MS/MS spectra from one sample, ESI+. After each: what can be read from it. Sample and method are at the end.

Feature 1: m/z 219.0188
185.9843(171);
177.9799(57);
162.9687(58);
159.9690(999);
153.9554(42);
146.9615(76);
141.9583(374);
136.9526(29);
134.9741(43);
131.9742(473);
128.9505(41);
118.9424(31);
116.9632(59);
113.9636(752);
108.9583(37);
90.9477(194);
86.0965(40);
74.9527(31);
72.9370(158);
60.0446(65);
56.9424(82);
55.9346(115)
Reads as inorganic or metal-containing ion. Eluted at 1.4 min.

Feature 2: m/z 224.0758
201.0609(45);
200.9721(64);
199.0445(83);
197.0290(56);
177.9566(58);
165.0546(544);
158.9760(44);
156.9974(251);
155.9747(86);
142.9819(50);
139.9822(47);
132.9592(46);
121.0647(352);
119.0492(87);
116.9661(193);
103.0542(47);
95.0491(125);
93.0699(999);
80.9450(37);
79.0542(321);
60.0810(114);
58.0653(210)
Low-mass fragments fit 121.0647 C8H9O+, 95.0491 C6H7O+, 93.0699 C7H9+, 79.0542 C6H7+, 60.0810 C3H10N+, 58.0653 C3H8N+. Eluted at 1.4 min.

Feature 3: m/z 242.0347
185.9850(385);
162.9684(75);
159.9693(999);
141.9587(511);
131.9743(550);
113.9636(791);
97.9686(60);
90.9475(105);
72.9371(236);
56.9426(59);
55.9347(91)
Reads as inorganic or metal-containing ion. Eluted at 1.4 min.

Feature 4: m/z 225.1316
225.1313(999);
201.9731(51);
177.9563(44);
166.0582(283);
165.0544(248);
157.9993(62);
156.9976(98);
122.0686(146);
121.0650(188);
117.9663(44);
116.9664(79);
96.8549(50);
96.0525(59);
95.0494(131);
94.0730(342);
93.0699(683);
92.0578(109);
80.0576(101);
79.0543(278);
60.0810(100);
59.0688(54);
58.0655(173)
The ion is C12H18NO3+. What was isolated is the M+1 isotope of that ion. Eluted at 1.5 min.

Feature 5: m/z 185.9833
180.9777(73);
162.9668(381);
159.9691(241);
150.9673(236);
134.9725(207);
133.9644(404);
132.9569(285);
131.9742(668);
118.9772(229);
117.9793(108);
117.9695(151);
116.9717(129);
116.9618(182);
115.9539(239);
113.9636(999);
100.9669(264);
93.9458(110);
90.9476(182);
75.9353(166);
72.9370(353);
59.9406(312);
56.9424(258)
Reads as inorganic or metal-containing ion. Eluted at 1.5 min.

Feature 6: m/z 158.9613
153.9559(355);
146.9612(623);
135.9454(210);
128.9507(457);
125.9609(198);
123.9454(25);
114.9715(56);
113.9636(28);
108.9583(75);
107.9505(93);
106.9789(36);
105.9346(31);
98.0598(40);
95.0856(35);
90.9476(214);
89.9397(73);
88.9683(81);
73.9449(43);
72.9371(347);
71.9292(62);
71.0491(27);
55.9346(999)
Reads as inorganic or metal-containing ion. Eluted at 1.5 min.

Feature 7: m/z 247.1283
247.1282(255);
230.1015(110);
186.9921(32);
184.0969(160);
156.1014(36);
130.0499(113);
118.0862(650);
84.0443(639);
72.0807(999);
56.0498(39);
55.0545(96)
Likely gamma-glutamylvaline, CC(C)C(NC(=O)CCC(N)C(=O)O)C(=O)O (C10H18N2O5, [M+H]+). Likely class: Carboxylic acids and derivatives. Eluted at 1.6 min.
Peak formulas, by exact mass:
  55.0545: C4H7+
  72.0807: C4H10N+ valine immonium
  84.0443: C4H6NO+
  118.0862: C5H12NO2+
  130.0499: C5H8NO3+
  184.0969: C9H14NO3+
  230.1015: C10H16NO5+
  247.1282: precursor
Structure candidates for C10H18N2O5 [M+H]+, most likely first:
  gamma-glutamylvaline, CC(C)C(NC(=O)CCC(N)C(=O)O)C(=O)O: 0.71
  2-amino-5-[[(1S)-1-carboxybutyl]amino]-5-oxopentanoic acid, CCCC(NC(=O)CCC(N)C(=O)O)C(=O)O: 0.04
  other: 0.25

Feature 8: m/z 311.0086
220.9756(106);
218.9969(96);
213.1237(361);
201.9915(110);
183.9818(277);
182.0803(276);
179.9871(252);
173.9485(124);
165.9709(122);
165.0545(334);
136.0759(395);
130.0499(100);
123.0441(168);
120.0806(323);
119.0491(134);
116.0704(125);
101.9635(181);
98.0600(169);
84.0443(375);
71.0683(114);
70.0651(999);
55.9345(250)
Low-mass fragments fit 123.0441 C7H7O2+, 98.0600 C5H8NO+, 84.0443 C4H6NO+, 70.0651 C4H8N+. Possible markers: 84.0443 (glutamate or glutamine fragment), 70.0651 (proline immonium). Eluted at 1.6 min.

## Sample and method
Organism or sample type: Mus musculus
Instrument: Q Exactive
Preparation in this study: Tissue and feces homogenized in PBS, extracted with cold 70% methanol, diluted 1:1 with internal standard; C18 UPLC (12 min gradient), Q Exactive positive mode data-dependent MS/MS.
Study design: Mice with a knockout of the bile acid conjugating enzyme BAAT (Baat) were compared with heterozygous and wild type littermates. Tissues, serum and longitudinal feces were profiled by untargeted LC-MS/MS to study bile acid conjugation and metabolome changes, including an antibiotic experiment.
Extract: 70% methanol
Material: kidney
Genotype: wild type
Data set: BAAT knockout mouse metabolome
